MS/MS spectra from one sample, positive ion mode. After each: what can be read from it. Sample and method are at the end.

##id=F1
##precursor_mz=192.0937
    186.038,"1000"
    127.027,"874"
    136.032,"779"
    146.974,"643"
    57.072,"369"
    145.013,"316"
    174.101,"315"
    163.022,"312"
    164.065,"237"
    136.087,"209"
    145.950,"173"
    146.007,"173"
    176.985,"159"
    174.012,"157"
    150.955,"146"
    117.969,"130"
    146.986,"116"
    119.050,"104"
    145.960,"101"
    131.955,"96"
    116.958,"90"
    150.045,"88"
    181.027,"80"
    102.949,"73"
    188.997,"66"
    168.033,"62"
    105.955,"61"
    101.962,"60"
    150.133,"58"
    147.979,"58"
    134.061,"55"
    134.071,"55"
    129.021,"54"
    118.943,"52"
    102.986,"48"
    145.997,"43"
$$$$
Precursor loses C2H4 to 164.065, C4H8 to 136.032. No formula scored well. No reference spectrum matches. Retention 22.3 min.

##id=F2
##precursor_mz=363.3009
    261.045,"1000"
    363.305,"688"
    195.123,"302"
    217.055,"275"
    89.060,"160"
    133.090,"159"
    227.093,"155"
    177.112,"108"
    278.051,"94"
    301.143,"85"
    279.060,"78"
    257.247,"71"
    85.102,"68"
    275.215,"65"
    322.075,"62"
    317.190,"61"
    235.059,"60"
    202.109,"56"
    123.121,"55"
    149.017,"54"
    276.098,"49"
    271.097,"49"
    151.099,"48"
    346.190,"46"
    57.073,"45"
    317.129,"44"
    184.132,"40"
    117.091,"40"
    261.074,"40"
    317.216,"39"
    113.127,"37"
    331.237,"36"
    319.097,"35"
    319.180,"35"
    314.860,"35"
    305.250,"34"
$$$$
Small ions: 89.060 C4H9O2+, 85.102 C6H13+. No formula scored well. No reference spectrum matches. Retention 22.4 min.

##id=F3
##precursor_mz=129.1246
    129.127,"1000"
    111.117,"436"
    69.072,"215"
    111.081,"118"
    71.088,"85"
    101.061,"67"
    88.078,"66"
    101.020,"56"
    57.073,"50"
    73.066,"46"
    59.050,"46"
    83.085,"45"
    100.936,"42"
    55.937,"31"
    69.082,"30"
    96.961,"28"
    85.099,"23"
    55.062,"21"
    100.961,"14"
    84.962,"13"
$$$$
Small ions: 83.085 C6H11+. No formula scored well. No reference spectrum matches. Retention 22.5 min.

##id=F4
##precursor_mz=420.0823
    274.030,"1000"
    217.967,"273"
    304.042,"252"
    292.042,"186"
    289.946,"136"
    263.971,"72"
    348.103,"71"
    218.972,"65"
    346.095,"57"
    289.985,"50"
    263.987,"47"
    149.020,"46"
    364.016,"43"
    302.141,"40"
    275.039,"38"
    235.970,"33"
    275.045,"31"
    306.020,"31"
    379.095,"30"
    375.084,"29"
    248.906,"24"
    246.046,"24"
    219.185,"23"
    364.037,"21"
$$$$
Candidate ion formulas, none certain: C17H23KN3O3S2+ (score 0.64, explains 97%). The first would be C17H23N3O3S2 as [M+K]+. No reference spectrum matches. Retention 22.3 min.

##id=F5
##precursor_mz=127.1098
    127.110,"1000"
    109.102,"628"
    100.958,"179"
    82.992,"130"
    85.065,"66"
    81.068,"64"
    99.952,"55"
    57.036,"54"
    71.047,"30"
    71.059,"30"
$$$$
Candidate ion formulas, none certain: C8H15O+ (score 0.58, explains 36%). The first would be C8H14O as [M+H]+. Assuming C8H15O+: fragments: 109.102 C8H13+, 85.065 C5H9O+. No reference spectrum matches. Retention 22.7 min.

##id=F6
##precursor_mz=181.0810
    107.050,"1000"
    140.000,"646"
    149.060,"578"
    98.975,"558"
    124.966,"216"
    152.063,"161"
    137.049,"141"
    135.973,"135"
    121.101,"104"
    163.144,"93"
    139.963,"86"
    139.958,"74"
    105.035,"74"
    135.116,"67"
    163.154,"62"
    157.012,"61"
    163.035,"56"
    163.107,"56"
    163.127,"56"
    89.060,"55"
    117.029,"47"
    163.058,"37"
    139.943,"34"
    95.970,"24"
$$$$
No formula scored well. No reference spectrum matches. Retention 22.6 min.

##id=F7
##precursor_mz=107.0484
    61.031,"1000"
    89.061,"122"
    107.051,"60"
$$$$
Best ion formula, uncertain: C7H7O+. Possibly formed in the source. Much of the strong signal is not assigned to this ion. Retention 22.6 min.

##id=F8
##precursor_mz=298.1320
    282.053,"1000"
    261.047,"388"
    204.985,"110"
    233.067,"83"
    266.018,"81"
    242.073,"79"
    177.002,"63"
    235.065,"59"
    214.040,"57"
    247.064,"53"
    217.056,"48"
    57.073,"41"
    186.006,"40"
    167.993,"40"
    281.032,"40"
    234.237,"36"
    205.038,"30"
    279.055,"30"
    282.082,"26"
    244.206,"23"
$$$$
Reads as metal adduct ion. Retention 22.3 min.

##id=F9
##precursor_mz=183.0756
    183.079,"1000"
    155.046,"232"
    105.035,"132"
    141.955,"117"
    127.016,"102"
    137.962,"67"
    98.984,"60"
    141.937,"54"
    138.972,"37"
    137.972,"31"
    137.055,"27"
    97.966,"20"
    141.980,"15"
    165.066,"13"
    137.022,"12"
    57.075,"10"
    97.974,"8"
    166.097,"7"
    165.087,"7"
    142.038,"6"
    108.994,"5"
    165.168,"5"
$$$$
Precursor loses C2H4 to 155.046, C4H8 to 127.016. No formula scored well. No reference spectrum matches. Retention 22.4 min.

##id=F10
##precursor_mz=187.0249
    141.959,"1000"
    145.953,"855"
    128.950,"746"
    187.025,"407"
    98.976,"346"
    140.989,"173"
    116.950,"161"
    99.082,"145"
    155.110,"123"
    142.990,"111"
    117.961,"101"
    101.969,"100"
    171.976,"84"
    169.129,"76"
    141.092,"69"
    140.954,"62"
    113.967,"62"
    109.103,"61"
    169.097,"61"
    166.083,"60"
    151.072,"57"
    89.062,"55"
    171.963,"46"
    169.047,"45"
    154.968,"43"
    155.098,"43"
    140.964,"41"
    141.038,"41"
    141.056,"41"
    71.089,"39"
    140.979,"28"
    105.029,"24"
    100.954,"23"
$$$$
Reads as inorganic or metal-containing ion. Retention 22.6 min.

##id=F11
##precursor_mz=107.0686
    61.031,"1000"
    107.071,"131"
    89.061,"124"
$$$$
C4H11O3+; most likely C4H10O3 as [M+H]+. No structure assigned. Much of the strong signal is not assigned to this ion. Retention 22.5 min.

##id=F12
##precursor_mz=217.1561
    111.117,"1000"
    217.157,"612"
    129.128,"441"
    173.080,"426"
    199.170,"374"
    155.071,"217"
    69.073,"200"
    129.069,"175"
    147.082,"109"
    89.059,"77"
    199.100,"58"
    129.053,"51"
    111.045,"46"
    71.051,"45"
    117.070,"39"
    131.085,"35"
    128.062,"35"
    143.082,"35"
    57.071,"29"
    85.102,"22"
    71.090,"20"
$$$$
Best ion formula, uncertain: C15H21O+. A better scan would help confirm this. Retention 22.4 min.

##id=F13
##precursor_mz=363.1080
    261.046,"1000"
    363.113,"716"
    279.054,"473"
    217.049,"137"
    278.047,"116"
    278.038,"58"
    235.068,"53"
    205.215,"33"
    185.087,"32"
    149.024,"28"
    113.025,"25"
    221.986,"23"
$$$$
Candidate ion formulas, none certain: C18H20ClN2O4+ (score 0.09, explains 87%). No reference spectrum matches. Retention 22.3 min.

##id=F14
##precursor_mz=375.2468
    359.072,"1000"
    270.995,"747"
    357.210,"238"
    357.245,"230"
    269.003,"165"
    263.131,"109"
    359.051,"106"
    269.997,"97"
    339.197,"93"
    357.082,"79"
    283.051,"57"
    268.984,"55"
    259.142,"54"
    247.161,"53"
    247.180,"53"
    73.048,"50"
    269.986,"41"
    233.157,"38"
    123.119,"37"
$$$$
The ion is C21H36NaO4+. This ion alone may not settle the call. Retention 22.5 min.

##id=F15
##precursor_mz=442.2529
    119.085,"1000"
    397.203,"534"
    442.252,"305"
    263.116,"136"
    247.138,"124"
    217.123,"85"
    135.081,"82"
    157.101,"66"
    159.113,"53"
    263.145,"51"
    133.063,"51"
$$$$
Best ion formula, uncertain: C26H36NO5+. Retention 22.6 min.

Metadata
Mass spectrometer: TripleTOF 5600
Preparation in this study: Cell-free supernatant lyophilized, extracted with cold acetone, resuspended in water:acetonitrile 95:5. Phenyl-Hexyl nanoLC, TripleTOF 5600+ ESI positive, data-dependent acquisition.
Run type: medium control
Method: TripleTOF 5600+ positive, Phenyl-Hexyl nanoLC
Treatment: 1 M NaCl (optimal)
Material: culture medium
Data set: Untargeted Metabolomics of cell-free extracts from Aspergillus sydowii grown under low- and high-salt conditions
